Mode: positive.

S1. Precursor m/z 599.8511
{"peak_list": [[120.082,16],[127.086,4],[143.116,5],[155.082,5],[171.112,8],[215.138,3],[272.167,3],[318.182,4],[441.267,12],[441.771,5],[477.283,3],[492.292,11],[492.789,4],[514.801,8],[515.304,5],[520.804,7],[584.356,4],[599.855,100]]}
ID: Small ions: 120.082 C8H10N+. Often a marker: 120.082 (phenylalanine immonium); isomers are possible. Formula: undetermined. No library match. Elutes at 3.5 min.

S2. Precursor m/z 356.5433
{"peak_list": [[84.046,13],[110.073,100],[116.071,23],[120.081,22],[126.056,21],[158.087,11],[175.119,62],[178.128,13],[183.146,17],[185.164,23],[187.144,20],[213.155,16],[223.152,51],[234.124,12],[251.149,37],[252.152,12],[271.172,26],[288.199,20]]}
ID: Small ions: 126.056 C6H8NO2+, 120.081 C8H10N+, 116.071 C5H10NO2+. Often a marker: 120.081 (phenylalanine immonium); isomers are possible. Formula: undetermined. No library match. Elutes at 3.5 min.

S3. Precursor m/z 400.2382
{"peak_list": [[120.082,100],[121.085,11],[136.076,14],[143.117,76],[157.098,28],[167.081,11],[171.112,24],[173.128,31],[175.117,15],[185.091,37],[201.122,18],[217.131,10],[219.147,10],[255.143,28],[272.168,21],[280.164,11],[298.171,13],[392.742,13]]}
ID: Small ions: 120.082 C8H10N+. Often a marker: 120.082 (phenylalanine immonium); isomers are possible. Formula: undetermined. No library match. Elutes at 3.5 min.

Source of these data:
Organism: Mus musculus
Instrument: maXis 4G
Material: caecum
Extract: methanol-water (7:3)
Treatment: vehicle
Data set: Bile acids gavage experiment
Repository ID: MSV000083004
